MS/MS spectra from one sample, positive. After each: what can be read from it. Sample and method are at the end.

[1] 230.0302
230.031;0.47 "C9H12NO2S2+ precursor"
189.023;0.04
188.020;1.00 "C7H10NOS2+"
146.010;0.04 "C5H8NS2+"
88.022;0.12 "C3H6NS+"
ID: Best ion formula, uncertain: C9H12NO2S2+. (p = 0.53). Retention time: 315 s.

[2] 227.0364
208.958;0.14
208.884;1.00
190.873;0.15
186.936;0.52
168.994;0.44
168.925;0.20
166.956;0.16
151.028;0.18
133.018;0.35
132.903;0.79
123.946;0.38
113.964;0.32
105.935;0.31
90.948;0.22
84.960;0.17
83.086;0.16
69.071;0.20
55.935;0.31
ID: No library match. Formula: undetermined. Fragments with one fitting formula: 69.071 C5H9+. Retention time: 241 s.

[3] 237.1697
201.048;0.09
179.107;0.11
151.966;0.12
137.097;0.08 "C9H13O+"
133.086;0.15 "C6H13O3+"
131.107;0.11 "C7H15O2+"
89.060;1.00 "C4H9O2+"
88.022;0.07
87.081;0.21 "C5H11O+"
73.066;0.03
69.071;0.10 "C5H9+"
ID: Tentatively 2-[2-[2-(2-propoxyethoxy)ethoxy]ethoxy]ethanol, CCCOCCOCCOCCOCCO (C11H24O5, [M+H]+). Class: Organooxygen compounds. (p = 0.68). Retention time: 428 s.
Chance of each structure for C11H24O5 [M+H]+: 2-[2-[2-(2-propoxyethoxy)ethoxy]ethoxy]ethanol, CCCOCCOCCOCCOCCO, p=0.68 | not listed, p=0.32

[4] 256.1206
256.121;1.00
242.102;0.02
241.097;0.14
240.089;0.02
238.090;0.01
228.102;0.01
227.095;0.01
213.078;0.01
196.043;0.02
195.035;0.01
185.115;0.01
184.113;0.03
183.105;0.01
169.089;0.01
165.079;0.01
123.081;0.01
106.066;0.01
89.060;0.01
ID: Reads as calcium adduct ion (CaC9H23NO3Na+). (p = 0.59). Retention time: 444 s.

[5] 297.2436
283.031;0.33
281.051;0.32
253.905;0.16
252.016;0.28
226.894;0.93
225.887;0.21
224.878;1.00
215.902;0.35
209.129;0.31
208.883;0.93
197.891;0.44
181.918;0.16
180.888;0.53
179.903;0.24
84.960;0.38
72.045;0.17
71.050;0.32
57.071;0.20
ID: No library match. Formula: undetermined. Fragments with one fitting formula: 72.045 C3H6NO+, 71.050 C4H7O+, 57.071 C4H9+. Retention time: 223 s.

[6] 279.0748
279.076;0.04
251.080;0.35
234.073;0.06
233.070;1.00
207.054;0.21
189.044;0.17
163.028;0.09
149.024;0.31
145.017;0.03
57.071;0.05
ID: Likely metal adduct ion. (p = 0.60). Retention time: 250 s.

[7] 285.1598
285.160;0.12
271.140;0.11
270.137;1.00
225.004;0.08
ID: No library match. Formula candidates: C17H21N2O2+ (score 0.92, explains 60%). Top candidate: [M+H]+ of C17H20N2O2. Retention time: 416 s.

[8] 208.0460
208.046;0.32 "C7H14NO2S2+ precursor"
190.036;0.36 "C7H12NOS2+"
161.012;0.07
132.903;0.09
119.994;0.43 "C3H6NS2+"
88.022;1.00 "C3H6NS+"
84.960;0.11
71.050;0.05 "C4H7O+"
59.050;0.05 "C3H7O+"
ID: Likely formula C7H13NO2S2 ([M+H]+, ion C7H14NO2S2+). (p = 0.80). Retention time: 201 s.
Chance of each structure for C7H13NO2S2 [M+H]+: CC(CSC(=S)N(C)C)C(=O)O (in silico), p=0.07 | 2-(dimethylcarbamothioylsulfanyl)butanoic acid, CCC(SC(=S)N(C)C)C(=O)O, p=0.03 | not listed, p=0.90

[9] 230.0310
230.031;0.46 "C9H12NO2S2+ precursor"
189.023;0.04
188.020;1.00 "C7H10NOS2+"
146.009;0.04 "C5H8NS2+"
88.022;0.12 "C3H6NS+"
71.050;0.05 "C4H7O+"
ID: Best ion formula, uncertain: C9H12NO2S2+. (p = 0.53). Retention time: 241 s.
Chance of each structure for C9H11NO2S2 [M+H]+: CC(=O)C(C(C)=O)=C1SCC(=S)N1C (in silico), p=0.13 | not listed, p=0.87

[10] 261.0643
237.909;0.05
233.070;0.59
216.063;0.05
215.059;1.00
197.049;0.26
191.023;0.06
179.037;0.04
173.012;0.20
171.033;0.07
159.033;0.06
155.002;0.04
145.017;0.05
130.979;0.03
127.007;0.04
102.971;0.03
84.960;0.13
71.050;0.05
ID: Likely metal adduct ion. (p = 0.62). Retention time: 200 s.

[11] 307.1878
290.125;0.07
265.054;0.04
166.093;0.05
165.103;0.15
165.089;1.00 "C8H14NaO2+"
148.076;0.04
97.065;0.03
ID: Best ion formula, uncertain: C16H28NaO4+. (p = 0.53). Retention time: 428 s.

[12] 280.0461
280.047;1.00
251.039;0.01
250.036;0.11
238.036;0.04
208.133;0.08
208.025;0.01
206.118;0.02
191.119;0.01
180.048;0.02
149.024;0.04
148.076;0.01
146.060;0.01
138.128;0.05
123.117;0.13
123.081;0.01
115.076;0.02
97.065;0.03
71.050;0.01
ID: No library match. Formula: undetermined. Neutral losses: CH2O to 250.036, C2H2O to 238.036. Fragments with one fitting formula: 71.050 C4H7O+. Retention time: 425 s.

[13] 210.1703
193.144;0.20 "C9H21O4+"
179.090;0.05
178.087;1.00
151.097;0.18 "C6H15O4+"
151.077;0.05
149.096;0.03
133.086;0.28 "C6H13O3+"
131.107;0.21 "C7H15O2+"
123.081;0.06
117.092;0.04
109.065;0.03
97.066;0.07 "C6H9O+"
89.060;0.98 "C4H9O2+"
87.081;0.30 "C5H11O+"
73.066;0.03
69.071;0.10 "C5H9+"
59.050;0.18 "C3H7O+"
ID: Likely formula C9H20O4 ([M+NH4]+, ion C9H24NO4+). A better scan would help confirm this. (p = 0.79). Retention time: 410 s.
Chance of each structure for C9H20O4 [M+NH4]+: 1-[2-(2-hydroxypropoxy)propoxy]propan-2-ol, CC(O)COCC(C)OCC(C)O, p=0.11 | 3-[3-(3-hydroxypropoxy)propoxy]propan-1-ol, OCCCOCCCOCCCO, p=0.10 | 2-[2-(2-hydroxypropoxy)propoxy]propan-1-ol, CC(O)COC(C)COC(C)CO, p=0.06 | not listed, p=0.73

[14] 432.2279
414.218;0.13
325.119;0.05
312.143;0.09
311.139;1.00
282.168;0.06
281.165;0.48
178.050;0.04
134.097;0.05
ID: Best ion formula, uncertain: C26H30N3O3+. Retention time: 432 s.

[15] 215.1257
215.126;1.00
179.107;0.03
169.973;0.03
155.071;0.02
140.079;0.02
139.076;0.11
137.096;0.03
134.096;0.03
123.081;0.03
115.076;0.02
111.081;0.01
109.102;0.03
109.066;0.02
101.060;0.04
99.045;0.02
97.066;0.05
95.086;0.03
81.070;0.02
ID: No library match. Formula: undetermined. Fragments with one fitting formula: 155.071 C8H11O3+, 134.096 C9H12N+. Retention time: 385 s.

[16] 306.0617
306.062;1.00 "C15H16NO2S2+ precursor"
265.054;0.01
264.051;0.10 "C13H14NOS2+"
222.041;0.06 "C11H12NS2+"
184.079;0.01
164.053;0.06 "C9H10NS+"
130.159;0.03
123.081;0.01 "C8H11O+"
115.076;0.03 "C6H11O2+"
113.060;0.01 "C6H9O2+"
111.081;0.01 "C7H11O+"
101.060;0.02 "C5H9O2+"
99.045;0.01 "C5H7O2+"
97.065;0.02 "C6H9O+"
95.086;0.01 "C7H11+"
88.022;0.01 "C3H6NS+"
71.050;0.01 "C4H7O+"
59.050;0.01 "C3H7O+"
ID: Best ion formula, uncertain: C15H16NO2S2+. (p = 0.57). Retention time: 397 s.
Chance of each structure for C15H15NO2S2 [M+H]+: CC(=O)C(C(C)=O)=C1SC=C(N(C)c2ccccc2)S1 (in silico), p=0.17 | not listed, p=0.83

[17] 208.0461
208.046;0.34 "C7H14NO2S2+ precursor"
190.036;0.34 "C7H12NOS2+"
132.903;0.04
119.994;0.44 "C3H6NS2+"
88.022;1.00 "C3H6NS+"
ID: Likely formula C7H13NO2S2 ([M+H]+, ion C7H14NO2S2+). (p = 0.81). Retention time: 292 s.
Chance of each structure for C7H13NO2S2 [M+H]+: CC(CSC(=S)N(C)C)C(=O)O (in silico), p=0.07 | 2-(dimethylcarbamothioylsulfanyl)butanoic acid, CCC(SC(=S)N(C)C)C(=O)O, p=0.03 | not listed, p=0.90

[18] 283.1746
216.196;0.03
213.197;0.14
133.086;0.29 "C6H13O3+"
89.060;1.00 "C4H9O2+"
71.050;0.05 "C4H7O+"
ID: [M+H]+ of C12H26O7; probably Hexaethylene glycol, OCCOCCOCCOCCOCCOCCO or a near isomer. Class: Organooxygen compounds. (p = 0.79). Retention time: 331 s.
Chance of each structure for C12H26O7 [M+H]+: Hexaethylene glycol, OCCOCCOCCOCCOCCOCCO, p=0.41 | not listed, p=0.59

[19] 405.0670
387.057;0.72 "C19H16ClN2O3S+"
370.098;0.85
369.091;1.00
361.078;0.46 "C18H18ClN2O2S+"
359.062;0.33
354.067;0.34
352.089;0.37 "C19H16N2O3S+•"
346.054;0.96 "C17H15ClN2O2S+•"
335.103;0.35 "C19H15N2O4+"
326.109;0.80 "C18H18N2O2S+•"
323.084;0.28
302.064;0.61 "C19H12NOS+"
282.119;0.25
254.004;0.63
219.035;0.31 "C11H9NO2S+•"
218.027;0.83 "C11H8NO2S+"
194.027;0.58 "C9H8NO2S+"
158.060;0.29 "C10H8NO+"
ID: Likely formula C19H17ClN2O4S ([M+H]+, ion C19H18ClN2O4S+). (p = 0.91). Retention time: 400 s.

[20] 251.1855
234.005;0.07
177.066;0.03
167.994;0.78
133.065;0.03
117.092;0.08 "C6H13O2+"
85.029;0.05 "C4H5O2+"
59.050;1.00 "C3H7O+"
57.034;0.06 "C3H5O+"
ID: Likely formula C12H26O5 ([M+H]+, ion C12H27O5+). Class: Organooxygen compounds. (p = 0.87). Retention time: 422 s.
Chance of each structure for C12H26O5 [M+H]+: Tetrapropylene glycol, CC(O)COC(C)COC(C)COC(C)CO, p=0.49 | CC(O)COCC(C)OC(C)COCC(C)O, p=0.06 | CC(O)COC(C)COCC(C)OCC(C)O, p=0.04 | not listed, p=0.41

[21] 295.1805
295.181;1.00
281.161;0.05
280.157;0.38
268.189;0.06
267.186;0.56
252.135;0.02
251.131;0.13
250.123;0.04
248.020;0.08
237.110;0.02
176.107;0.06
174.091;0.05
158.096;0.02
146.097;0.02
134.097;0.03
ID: Likely formula C19H22N2O ([M+H]+, ion C19H23N2O+). Retention time: 430 s.

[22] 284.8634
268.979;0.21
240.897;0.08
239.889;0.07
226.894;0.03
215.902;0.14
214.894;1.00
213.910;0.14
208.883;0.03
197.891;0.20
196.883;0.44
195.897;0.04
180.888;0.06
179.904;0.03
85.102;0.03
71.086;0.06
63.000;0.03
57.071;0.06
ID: Likely inorganic or metal-containing ion. (p = 0.80). Retention time: 217 s.

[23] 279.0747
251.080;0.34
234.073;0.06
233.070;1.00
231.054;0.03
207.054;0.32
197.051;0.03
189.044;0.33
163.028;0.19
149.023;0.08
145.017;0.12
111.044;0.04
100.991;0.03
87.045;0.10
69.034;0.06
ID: Likely metal adduct ion. (p = 0.60). Retention time: 322 s.

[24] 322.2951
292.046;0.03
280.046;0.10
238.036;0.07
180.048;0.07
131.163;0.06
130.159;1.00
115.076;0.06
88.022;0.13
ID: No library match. Formula: undetermined. Fragments with one fitting formula: 130.159 C8H20N+, 115.076 C6H11O2+. Retention time: 382 s.

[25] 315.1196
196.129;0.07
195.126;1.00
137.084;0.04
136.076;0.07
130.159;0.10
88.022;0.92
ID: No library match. Formula candidates: C14H23N2O2S2+ (score 0.68, explains 93%). Top candidate: [M+H]+ of C14H22N2O2S2. If C14H23N2O2S2+: peaks explained: 136.076 C8H10NO+, 130.159 C8H20N+, 88.022 C3H6NS+. Retention time: 395 s.

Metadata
Source given for the study: environmental samples
Method: hydroxyl derivatization
Dataset: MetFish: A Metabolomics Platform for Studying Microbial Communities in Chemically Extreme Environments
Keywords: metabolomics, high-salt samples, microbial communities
